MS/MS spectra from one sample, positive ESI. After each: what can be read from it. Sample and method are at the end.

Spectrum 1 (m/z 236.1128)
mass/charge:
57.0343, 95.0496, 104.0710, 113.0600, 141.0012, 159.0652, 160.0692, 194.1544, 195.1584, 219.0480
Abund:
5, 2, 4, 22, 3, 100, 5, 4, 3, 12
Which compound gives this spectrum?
[M+NH4]+ of C9H14O6; probably triacetin, CC(=O)OCC(COC(C)=O)OC(C)=O or a near isomer. Confidence 0.84. Retention time: 0.4 min.
Candidates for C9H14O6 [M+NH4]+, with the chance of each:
- 0.42 triacetin, CC(=O)OCC(COC(C)=O)OC(C)=O
- 0.04 1,1-diacetyloxypropan-2-yl acetate, CC(=O)OC(C)C(OC(C)=O)OC(C)=O
- 0.54 not listed
Annotated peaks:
- 57.0343 C3H5O+
- 113.0600 C6H9O2+
- 159.0652 C7H11O4+ loss of C2H7NO2

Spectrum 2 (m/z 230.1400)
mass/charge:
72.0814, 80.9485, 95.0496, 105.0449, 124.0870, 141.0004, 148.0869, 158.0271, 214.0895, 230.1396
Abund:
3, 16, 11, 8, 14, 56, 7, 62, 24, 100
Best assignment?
Best ion formula, uncertain: C11H20NO4+. A better scan would help confirm this. Much of the strong signal is not assigned to this ion. Retention time: 0.4 min.

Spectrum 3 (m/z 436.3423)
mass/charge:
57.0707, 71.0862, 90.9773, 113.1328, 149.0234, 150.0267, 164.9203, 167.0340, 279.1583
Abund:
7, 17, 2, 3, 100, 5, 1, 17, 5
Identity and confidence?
C26H46NO4+; most likely C26H42O4 as [M+NH4]+. No structure assigned. Class: Benzene and substituted derivatives. Confidence 0.93. Retention time: 0.5 min.
Candidates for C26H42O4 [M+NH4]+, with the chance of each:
- 0.11 Dinonyl phthalate, CCCCCCCCCOC(=O)c1ccccc1C(=O)OCCCCCCCCC
- 0.05 Octyl decyl phthalate, CCCCCCCCCCOC(=O)c1ccccc1C(=O)OCCCCCCCC
- 0.04 1-O-heptyl 2-O-undecyl benzene-1,2-dicarboxylate, CCCCCCCCCCCOC(=O)c1ccccc1C(=O)OCCCCCCC
- 0.03 bis(2-ethylheptyl) benzene-1,2-dicarboxylate, CCCCCC(CC)COC(=O)c1ccccc1C(=O)OCC(CC)CCCCC
- 0.77 not listed
Annotated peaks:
- 57.0707 C4H9+
- 71.0862 C5H11+
- 149.0234 C8H5O3+
- 167.0340 C8H7O4+
- 279.1583 C16H23O4+

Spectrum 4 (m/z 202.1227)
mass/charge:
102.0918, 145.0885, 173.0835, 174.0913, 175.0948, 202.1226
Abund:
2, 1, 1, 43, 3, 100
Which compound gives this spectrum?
Tentatively 6-ethoxy-2,4-dimethylquinoline, CCOc1ccc2nc(C)cc(C)c2c1 (C13H15NO, [M+H]+). Confidence 0.66. Retention time: 0.5 min.
Candidates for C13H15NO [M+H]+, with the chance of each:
- 0.66 6-ethoxy-2,4-dimethylquinoline, CCOc1ccc2nc(C)cc(C)c2c1
- 0.34 not listed
Annotated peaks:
- 174.0913 C11H12NO+ loss of C2H4
- 202.1226 C13H16NO+ (precursor)

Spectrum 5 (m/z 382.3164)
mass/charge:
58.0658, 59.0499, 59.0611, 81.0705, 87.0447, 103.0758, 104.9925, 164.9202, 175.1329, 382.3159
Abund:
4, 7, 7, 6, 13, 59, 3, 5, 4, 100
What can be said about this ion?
Low-mass fragments fit 87.0447 C4H7O2+, 81.0705 C6H9+, 59.0611 C2H7N2+, 59.0499 C3H7O+, 58.0658 C3H8N+. Tentative formulas, best first: C20H40N5O2+ 0.26. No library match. Retention time: 0.5 min.

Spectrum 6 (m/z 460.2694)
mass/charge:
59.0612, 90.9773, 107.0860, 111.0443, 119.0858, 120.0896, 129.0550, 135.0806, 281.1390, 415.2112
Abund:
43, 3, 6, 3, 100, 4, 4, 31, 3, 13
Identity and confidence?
Low-mass fragments fit 119.0858 C9H11+, 107.0860 C8H11+, 59.0612 C2H7N2+. No confident formula. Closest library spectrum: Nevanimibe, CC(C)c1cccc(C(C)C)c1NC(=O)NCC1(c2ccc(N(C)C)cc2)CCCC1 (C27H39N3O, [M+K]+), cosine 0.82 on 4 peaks; too weak to name it. Retention time: 0.6 min.

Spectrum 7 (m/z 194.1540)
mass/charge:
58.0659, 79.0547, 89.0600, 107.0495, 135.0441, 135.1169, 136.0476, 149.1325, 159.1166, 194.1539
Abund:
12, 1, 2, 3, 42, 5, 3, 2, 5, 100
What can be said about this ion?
C12H20NO+; most likely C12H19NO as [M+H]+. No structure assigned. Retention time: 0.6 min.

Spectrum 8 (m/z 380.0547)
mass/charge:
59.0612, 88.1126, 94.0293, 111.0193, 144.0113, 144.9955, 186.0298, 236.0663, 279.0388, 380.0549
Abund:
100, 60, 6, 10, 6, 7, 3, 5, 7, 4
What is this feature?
Tentative formulas, best first: C15H14N3O7S+ 0.59. If right, neutral C15H13N3O7S, [M+H]+. If C15H14N3O7S+: peaks explained: 236.0663 C10H10N3O4+, 144.9955 C5H5O3S+, 144.0113 C5H6NO2S+, 111.0193 C4H3N2O2+, 94.0293 C5H4NO+, 59.0612 C2H7N2+. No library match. Retention time: 0.6 min.

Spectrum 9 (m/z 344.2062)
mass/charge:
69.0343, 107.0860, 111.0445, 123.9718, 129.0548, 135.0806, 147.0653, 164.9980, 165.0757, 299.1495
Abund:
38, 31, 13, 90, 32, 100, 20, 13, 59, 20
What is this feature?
Best ion formula, uncertain: C17H30NO6+. Confidence 0.64. Retention time: 0.8 min.
Annotated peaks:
- 69.0343 C4H5O+
- 107.0860 C8H11+
- 111.0445 C6H7O2+
- 129.0548 C6H9O3+
- 135.0806 C9H11O+
- 147.0653 C6H11O4+
- 165.0757 C6H13O5+
- 299.1495 C15H23O6+ loss of C2H7N

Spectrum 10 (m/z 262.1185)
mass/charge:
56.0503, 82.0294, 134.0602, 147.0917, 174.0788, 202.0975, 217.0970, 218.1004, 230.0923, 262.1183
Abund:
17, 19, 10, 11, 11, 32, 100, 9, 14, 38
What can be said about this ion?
Tentatively methyl N-(1,5-dimethyl-3-oxo-2-phenylpyrazol-4-yl)carbamate, COC(=O)Nc1c(C)n(C)n(-c2ccccc2)c1=O (C13H15N3O3, [M+H]+). Confidence 0.64. Retention time: 0.8 min.
Candidates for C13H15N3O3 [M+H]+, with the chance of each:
- 0.64 methyl N-(1,5-dimethyl-3-oxo-2-phenylpyrazol-4-yl)carbamate, COC(=O)Nc1c(C)n(C)n(-c2ccccc2)c1=O
- 0.04 COC(=O)Cc1c(N)c(=O)n(-c2ccccc2)n1C
- 0.32 not listed
Annotated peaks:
- 56.0503 C3H6N+
- 82.0294 C4H4NO+
- 134.0602 C8H8NO+
- 147.0917 C9H11N2+
- 174.0788 C10H10N2O+•
- 202.0975 C11H12N3O+ loss of C2H4O2
- 217.0970 C12H13N2O2+ loss of CH3NO
- 230.0923 C12H12N3O2+ loss of CH4O
- 262.1183 C13H16N3O3+ (precursor)

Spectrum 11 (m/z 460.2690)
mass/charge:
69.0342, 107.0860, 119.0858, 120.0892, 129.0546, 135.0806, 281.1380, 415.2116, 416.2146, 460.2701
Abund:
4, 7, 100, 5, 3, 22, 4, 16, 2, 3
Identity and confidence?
Mass differences fit C2H7N to 415.2116. Tentative formulas, best first: C26H38NO6+ 0.59. If C26H38NO6+: main product ions: 415.2116 C24H31O6+, 281.1380 C15H21O5+, 135.0806 C9H11O+, 119.0858 C9H11+, 107.0860 C8H11+, 69.0342 C4H5O+. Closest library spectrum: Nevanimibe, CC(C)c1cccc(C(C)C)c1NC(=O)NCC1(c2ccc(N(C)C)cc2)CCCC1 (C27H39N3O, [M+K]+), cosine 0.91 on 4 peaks; too weak to name it. Retention time: 0.9 min.

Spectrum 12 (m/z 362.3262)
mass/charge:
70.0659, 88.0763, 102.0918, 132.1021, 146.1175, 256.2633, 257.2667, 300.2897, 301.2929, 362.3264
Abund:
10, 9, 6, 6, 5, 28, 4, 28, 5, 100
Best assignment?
[M+H]+ of C20H43NO4; a weak lead is CCCCCCCCCCCCN(CCOCCO)CCOCCO or something close to it. Class: Organonitrogen compounds. Confidence 0.56. Retention time: 0.9 min.
Candidates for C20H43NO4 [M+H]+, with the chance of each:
- 0.56 CCCCCCCCCCCCN(CCOCCO)CCOCCO
- 0.44 not listed
Annotated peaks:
- 70.0659 C4H8N+
- 88.0763 C4H10NO+
- 102.0918 C5H12NO+
- 132.1021 C6H14NO2+
- 146.1175 C7H16NO2+
- 256.2633 C16H34NO+
- 300.2897 C18H38NO2+ loss of C2H6O2
- 362.3264 C20H44NO4+ (precursor)

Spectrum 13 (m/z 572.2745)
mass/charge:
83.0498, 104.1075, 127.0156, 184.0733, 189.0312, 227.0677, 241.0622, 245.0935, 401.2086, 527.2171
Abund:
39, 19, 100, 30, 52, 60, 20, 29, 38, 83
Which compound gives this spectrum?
Mass differences fit C2H7N to 527.2171. Low-mass fragments fit 104.1075 C5H14NO+. No confident formula. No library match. Retention time: 0.9 min.

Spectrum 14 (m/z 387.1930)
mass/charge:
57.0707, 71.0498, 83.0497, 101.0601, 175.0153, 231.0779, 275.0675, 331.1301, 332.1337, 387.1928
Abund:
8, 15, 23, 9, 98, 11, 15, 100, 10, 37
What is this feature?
Best ion formula, uncertain: C21H27N2O5+. Confidence 0.75. Retention time: 0.9 min.
Annotated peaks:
- 57.0707 C4H9+
- 71.0498 C4H7O+
- 83.0497 C5H7O+
- 101.0601 C5H9O2+
- 231.0779 C12H11N2O3+
- 275.0675 C13H11N2O5+
- 331.1301 C17H19N2O5+ loss of C4H8
- 387.1928 C21H27N2O5+ (precursor)

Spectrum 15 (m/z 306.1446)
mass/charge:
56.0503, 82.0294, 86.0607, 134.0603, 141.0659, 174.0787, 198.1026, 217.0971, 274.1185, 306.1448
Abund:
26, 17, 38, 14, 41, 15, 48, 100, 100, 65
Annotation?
Best ion formula, uncertain: C15H20N3O4+. Confidence 0.55. Retention time: 0.9 min.
Candidates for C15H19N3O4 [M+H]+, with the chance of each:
- 0.10 COC(=O)CNC(=O)N1CC2CC(C1)c1cccc(=O)n1C2
- 0.08 CC(NC(=O)N1CC2CC(C1)c1cccc(=O)n1C2)C(=O)O
- 0.82 not listed
Annotated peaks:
- 56.0503 C3H6N+
- 82.0294 C4H4NO+
- 86.0607 C4H8NO+
- 134.0603 C8H8NO+
- 141.0659 C6H9N2O2+
- 174.0787 C10H10N2O+•
- 198.1026 C12H12N3+
- 217.0971 C12H13N2O2+ loss of C3H7NO2
- 274.1185 C14H16N3O3+ loss of CH4O
- 306.1448 C15H20N3O4+ (precursor)

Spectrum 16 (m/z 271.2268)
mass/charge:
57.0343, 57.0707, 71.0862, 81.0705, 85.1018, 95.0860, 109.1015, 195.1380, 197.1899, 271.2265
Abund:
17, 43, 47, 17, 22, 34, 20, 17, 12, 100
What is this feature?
Tentatively the lipid MG 13:0 (C16H32O4, [M+H-H2O]+). Confidence 0.54. Retention time: 0.9 min.
Annotated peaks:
- 57.0343 C3H5O+
- 57.0707 C4H9+
- 71.0862 C5H11+
- 81.0705 C6H9+
- 85.1018 C6H13+
- 95.0860 C7H11+
- 109.1015 C8H13+
- 197.1899 C13H25O+ loss of C3H6O2
- 271.2265 C16H31O3+ (precursor)

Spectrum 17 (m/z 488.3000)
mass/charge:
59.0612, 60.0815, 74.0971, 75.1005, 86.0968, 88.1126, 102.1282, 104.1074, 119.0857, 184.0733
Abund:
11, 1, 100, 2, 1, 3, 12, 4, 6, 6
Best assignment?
Low-mass fragments fit 119.0857 C9H11+, 102.1282 C6H16N+, 74.0971 C4H12N+, 59.0612 C2H7N2+. No confident formula. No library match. Retention time: 1.0 min.

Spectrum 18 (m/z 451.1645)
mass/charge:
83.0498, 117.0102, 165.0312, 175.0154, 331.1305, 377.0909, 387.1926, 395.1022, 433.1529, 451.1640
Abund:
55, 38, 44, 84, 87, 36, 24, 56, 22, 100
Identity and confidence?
Best ion formula, uncertain: C19H33O8P2+. Confidence 0.61. Retention time: 1.0 min.
Annotated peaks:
- 83.0498 C5H7O+
- 165.0312 C5H10O4P+
- 175.0154 C6H8O4P+
- 377.0909 C15H23O7P2+ loss of C4H10O
- 395.1022 C15H25O8P2+ loss of C4H8
- 433.1529 C19H31O7P2+ loss of H2O
- 451.1640 C19H33O8P2+ (precursor)

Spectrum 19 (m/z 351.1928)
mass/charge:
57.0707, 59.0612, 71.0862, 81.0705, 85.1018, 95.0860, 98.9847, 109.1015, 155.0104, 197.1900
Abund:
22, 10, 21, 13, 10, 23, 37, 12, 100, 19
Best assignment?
Tentatively the lipid LPA 13:0 (C16H33O7P, [M+H-H2O]+). Confidence 0.52. Retention time: 1.0 min.
Annotated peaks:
- 57.0707 C4H9+
- 71.0862 C5H11+
- 81.0705 C6H9+
- 85.1018 C6H13+
- 95.0860 C7H11+
- 98.9847 H4O4P+
- 109.1015 C8H13+
- 155.0104 C3H8O5P+
- 197.1900 C13H25O+

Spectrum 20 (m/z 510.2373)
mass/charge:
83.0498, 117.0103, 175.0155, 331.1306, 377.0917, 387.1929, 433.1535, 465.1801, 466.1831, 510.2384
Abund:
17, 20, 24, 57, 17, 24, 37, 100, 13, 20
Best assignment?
Mass differences fit C2H7N to 465.1801. No confident formula. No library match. Retention time: 1.0 min.

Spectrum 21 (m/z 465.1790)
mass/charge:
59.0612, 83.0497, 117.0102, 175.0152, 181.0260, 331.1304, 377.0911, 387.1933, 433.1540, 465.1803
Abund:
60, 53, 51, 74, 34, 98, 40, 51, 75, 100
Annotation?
Best ion formula, uncertain: C20H35O8P2+. Another ion of the same compound would help confirm this. Confidence 0.70. Retention time: 1.0 min.
Annotated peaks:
- 83.0497 C5H7O+
- 175.0152 C6H8O4P+
- 181.0260 C5H10O5P+
- 377.0911 C15H23O7P2+ loss of C5H12O
- 433.1540 C19H31O7P2+ loss of CH4O
- 465.1803 C20H35O8P2+ (precursor)

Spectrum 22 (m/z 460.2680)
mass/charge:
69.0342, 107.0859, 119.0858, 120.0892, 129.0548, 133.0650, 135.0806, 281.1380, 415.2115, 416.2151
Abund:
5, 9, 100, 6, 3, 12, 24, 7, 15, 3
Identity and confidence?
Mass differences fit C2H7N to 415.2115. Low-mass fragments fit 119.0858 C9H11+, 107.0859 C8H11+. No confident formula. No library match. Retention time: 1.0 min.

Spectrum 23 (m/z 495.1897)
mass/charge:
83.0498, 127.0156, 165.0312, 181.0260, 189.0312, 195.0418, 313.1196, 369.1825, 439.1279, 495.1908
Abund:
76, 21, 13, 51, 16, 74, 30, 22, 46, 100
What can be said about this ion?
Mass differences fit C4H8 to 439.1279. No confident formula. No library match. Retention time: 1.0 min.

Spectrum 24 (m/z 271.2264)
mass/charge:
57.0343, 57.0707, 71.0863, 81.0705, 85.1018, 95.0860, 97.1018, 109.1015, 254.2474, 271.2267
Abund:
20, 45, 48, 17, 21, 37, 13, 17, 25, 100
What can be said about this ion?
Tentatively the lipid MG 13:0 (C16H32O4, [M+H-H2O]+). Confidence 0.55. Retention time: 1.1 min.
Annotated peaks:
- 57.0343 C3H5O+
- 57.0707 C4H9+
- 71.0863 C5H11+
- 81.0705 C6H9+
- 85.1018 C6H13+
- 95.0860 C7H11+
- 97.1018 C7H13+
- 109.1015 C8H13+
- 271.2267 C16H31O3+ (precursor)

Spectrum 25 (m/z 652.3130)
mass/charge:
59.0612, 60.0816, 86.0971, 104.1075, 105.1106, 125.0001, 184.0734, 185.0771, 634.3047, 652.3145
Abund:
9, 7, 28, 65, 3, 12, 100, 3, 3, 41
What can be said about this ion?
Low-mass fragments fit 104.1075 C5H14NO+, 86.0971 C5H12N+, 60.0816 C3H10N+, 59.0612 C2H7N2+. No confident formula. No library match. Retention time: 1.1 min.

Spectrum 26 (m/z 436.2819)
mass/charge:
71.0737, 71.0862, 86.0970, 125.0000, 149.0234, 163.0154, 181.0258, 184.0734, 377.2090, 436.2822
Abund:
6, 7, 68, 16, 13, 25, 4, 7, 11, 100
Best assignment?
Best ion formula, uncertain: C21H43NO6P+. Another ion of the same compound would help confirm this. Confidence 0.81. Retention time: 1.1 min.
Annotated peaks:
- 71.0862 C5H11+
- 86.0970 C5H12N+
- 125.0000 C2H6O4P+
- 149.0234 C8H5O3+
- 163.0154 C5H8O4P+
- 181.0258 C5H10O5P+
- 377.2090 C18H34O6P+ loss of C3H9N
- 436.2822 C21H43NO6P+ (precursor)

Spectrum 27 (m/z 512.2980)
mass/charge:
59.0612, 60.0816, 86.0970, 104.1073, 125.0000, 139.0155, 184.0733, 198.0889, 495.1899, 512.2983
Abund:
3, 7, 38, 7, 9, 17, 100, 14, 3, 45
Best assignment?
Tentatively the lipid PC 15:0;O (C23H46NO9P, [M+H]+). Confidence 0.68. Retention time: 1.1 min.
Annotated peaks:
- 60.0816 C3H10N+
- 86.0970 C5H12N+
- 104.1073 C5H14NO+
- 125.0000 C2H6O4P+
- 139.0155 C3H8O4P+
- 198.0889 C6H17NO4P+
- 512.2983 C23H47NO9P+ (precursor)

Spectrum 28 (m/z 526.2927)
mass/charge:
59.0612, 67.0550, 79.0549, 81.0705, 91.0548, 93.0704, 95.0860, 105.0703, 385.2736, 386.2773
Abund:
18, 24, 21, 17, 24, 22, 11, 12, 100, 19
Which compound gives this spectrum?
Composition C27H45NO7P+; not identified further. Class: Glycerophospholipids. Confidence 1.00. Retention time: 1.2 min.
Annotated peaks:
- 67.0550 C5H7+
- 79.0549 C6H7+
- 81.0705 C6H9+
- 91.0548 C7H7+
- 93.0704 C7H9+
- 95.0860 C7H11+
- 105.0703 C8H9+

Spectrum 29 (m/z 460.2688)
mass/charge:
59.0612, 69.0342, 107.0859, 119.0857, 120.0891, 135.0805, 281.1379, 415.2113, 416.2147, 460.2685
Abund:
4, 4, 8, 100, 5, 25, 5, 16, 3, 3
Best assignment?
Mass differences fit C2H7N to 415.2113. Low-mass fragments fit 119.0857 C9H11+, 107.0859 C8H11+. No confident formula. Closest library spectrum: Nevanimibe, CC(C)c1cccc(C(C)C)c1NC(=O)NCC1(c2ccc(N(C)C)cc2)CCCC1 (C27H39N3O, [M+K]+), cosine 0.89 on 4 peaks; too weak to name it. Retention time: 1.2 min.

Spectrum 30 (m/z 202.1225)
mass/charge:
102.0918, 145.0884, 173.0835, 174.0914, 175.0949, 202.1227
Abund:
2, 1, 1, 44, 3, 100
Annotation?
Tentatively 6-ethoxy-2,4-dimethylquinoline, CCOc1ccc2nc(C)cc(C)c2c1 (C13H15NO, [M+H]+). Confidence 0.66. Retention time: 1.2 min.
Candidates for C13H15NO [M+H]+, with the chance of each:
- 0.66 6-ethoxy-2,4-dimethylquinoline, CCOc1ccc2nc(C)cc(C)c2c1
- 0.34 not listed
Annotated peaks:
- 102.0918 C5H12NO+
- 174.0914 C11H12NO+ loss of C2H4
- 202.1227 C13H16NO+ (precursor)

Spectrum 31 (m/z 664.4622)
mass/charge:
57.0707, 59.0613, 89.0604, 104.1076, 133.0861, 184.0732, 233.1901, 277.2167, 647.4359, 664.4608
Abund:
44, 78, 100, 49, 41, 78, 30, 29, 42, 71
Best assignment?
Mass differences fit NH3 to 647.4359. Low-mass fragments fit 104.1076 C5H14NO+, 89.0604 C4H9O2+, 59.0613 C2H7N2+, 57.0707 C4H9+. No confident formula. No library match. Retention time: 1.2 min.

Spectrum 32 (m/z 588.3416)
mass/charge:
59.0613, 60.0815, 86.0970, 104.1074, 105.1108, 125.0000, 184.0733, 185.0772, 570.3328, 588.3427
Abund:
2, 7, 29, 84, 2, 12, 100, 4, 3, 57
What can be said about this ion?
Low-mass fragments fit 104.1074 C5H14NO+, 86.0970 C5H12N+, 60.0815 C3H10N+. No confident formula. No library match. Retention time: 1.3 min.

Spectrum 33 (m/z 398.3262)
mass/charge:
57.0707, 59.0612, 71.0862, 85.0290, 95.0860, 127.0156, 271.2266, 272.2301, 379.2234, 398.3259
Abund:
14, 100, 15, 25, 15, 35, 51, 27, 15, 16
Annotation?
Composition C23H44NO4+; not identified further. A better scan would help confirm this. Much of the strong signal is not assigned to this ion. Retention time: 1.4 min.

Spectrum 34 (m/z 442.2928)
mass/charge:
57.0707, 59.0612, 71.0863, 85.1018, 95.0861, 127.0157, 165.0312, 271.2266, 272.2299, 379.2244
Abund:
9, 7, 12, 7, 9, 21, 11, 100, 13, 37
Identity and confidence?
C20H45NO7P+; most likely C20H41O7P as [M+NH4]+. No structure assigned. Class: Glycerophospholipids. Confidence 0.86. Retention time: 1.4 min.
Candidates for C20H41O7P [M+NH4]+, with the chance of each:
- 0.16 CCCCCCCCCCCCC(=O)OCC(O)COP(=O)(OCC)OCC (in silico)
- 0.84 not listed
Annotated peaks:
- 57.0707 C4H9+
- 71.0863 C5H11+
- 85.1018 C6H13+
- 95.0861 C7H11+
- 127.0157 C2H8O4P+
- 165.0312 C5H10O4P+
- 271.2266 C16H31O3+
- 379.2244 C18H36O6P+ loss of C2H9NO

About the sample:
Organism or sample type: Homo sapiens
Study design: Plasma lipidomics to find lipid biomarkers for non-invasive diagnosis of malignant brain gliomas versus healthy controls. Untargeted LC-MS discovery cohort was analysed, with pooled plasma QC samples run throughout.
Extract: chloroform/methanol (2:1)
Material: plasma
Title: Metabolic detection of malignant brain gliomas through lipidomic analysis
Keywords: Malignant brain gliomas, Lipidomics
